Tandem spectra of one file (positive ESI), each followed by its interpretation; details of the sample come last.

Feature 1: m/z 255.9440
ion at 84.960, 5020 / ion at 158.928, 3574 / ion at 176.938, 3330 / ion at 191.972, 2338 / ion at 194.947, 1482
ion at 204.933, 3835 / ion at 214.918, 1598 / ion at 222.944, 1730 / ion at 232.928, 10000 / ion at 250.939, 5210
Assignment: Reads as inorganic or metal-containing ion. Retention 1.3 min.

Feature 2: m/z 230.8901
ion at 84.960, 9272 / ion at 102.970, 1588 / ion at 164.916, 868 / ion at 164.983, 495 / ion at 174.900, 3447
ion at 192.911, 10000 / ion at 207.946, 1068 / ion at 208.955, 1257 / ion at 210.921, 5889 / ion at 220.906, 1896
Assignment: Reads as inorganic or metal-containing ion. Retention 1.3 min.

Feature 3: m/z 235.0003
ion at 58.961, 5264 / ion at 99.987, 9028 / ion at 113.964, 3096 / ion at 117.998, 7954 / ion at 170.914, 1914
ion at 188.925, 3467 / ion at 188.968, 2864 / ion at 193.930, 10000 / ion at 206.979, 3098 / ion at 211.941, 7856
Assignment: Reads as inorganic or metal-containing ion. Retention 1.3 min.

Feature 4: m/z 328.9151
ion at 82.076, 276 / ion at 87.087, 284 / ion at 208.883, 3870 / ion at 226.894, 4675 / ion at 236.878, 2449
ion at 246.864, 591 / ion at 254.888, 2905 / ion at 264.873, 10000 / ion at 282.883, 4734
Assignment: Reads as inorganic or metal-containing ion. Retention 1.4 min.

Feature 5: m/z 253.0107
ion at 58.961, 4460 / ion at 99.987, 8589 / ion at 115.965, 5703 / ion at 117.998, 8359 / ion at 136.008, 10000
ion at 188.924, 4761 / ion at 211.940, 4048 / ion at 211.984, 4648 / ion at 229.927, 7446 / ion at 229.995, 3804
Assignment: Reads as inorganic or metal-containing ion. Retention 1.4 min.

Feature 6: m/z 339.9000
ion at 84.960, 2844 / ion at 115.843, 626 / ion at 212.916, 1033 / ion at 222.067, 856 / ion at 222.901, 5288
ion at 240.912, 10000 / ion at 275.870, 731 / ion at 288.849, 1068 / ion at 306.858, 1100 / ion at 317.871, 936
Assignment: Reads as inorganic or metal-containing ion. Retention 1.4 min.

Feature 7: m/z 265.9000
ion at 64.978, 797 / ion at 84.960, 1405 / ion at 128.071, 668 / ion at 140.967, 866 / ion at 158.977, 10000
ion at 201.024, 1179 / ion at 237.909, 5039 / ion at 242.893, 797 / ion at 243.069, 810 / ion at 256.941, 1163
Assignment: Reads as inorganic or metal-containing ion. Retention 1.4 min.

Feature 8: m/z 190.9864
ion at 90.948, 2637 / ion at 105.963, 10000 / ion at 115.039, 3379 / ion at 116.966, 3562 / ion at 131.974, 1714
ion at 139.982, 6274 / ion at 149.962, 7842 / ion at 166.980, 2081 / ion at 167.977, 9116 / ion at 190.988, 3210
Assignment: Reads as inorganic or metal-containing ion. Retention 1.4 min.

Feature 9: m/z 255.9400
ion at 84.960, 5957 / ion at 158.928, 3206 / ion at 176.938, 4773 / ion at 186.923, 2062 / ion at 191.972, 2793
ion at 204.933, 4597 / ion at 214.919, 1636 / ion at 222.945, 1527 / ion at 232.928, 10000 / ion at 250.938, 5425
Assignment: Reads as inorganic or metal-containing ion. Retention 1.5 min.

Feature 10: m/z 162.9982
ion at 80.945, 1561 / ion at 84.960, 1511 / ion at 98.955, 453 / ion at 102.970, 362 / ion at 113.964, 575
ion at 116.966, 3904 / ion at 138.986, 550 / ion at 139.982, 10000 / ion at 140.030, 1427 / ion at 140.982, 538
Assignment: Reads as inorganic or metal-containing ion. Retention 1.5 min.

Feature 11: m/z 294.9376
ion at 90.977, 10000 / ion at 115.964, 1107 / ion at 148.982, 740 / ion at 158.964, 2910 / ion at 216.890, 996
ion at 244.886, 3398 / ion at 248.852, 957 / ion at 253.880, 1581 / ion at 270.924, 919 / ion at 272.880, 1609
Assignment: Reads as inorganic or metal-containing ion. Retention 1.5 min.

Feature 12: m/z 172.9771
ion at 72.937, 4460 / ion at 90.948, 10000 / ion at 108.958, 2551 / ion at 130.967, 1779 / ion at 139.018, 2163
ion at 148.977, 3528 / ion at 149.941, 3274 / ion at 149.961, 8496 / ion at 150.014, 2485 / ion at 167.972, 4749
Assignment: Reads as inorganic or metal-containing ion. Retention 1.5 min.

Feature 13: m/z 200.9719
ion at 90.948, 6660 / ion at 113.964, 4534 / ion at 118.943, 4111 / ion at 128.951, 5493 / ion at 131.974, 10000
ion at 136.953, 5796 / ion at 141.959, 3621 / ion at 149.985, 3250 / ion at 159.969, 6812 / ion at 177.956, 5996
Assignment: Reads as inorganic or metal-containing ion. Retention 1.6 min.

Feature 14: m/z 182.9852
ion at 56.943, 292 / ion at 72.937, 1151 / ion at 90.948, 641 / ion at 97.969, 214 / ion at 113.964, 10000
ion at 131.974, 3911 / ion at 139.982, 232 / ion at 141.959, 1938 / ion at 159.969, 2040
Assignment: Reads as inorganic or metal-containing ion. Retention 1.6 min.

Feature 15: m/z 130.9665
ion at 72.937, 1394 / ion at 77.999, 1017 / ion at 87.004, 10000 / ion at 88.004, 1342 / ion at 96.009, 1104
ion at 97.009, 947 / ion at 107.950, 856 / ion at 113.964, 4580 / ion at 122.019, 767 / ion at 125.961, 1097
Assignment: Reads as iron adduct ion (FeC2H5NO2+). Retention 1.6 min.

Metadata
MS platform: Q-Exactive plus
Study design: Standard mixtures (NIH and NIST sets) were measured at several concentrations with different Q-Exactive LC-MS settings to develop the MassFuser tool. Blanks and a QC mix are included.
Run type: blank
Study: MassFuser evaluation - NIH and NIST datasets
Keywords: MassFuser, Q-Exactive, Standard mixture, Matrix
MassIVE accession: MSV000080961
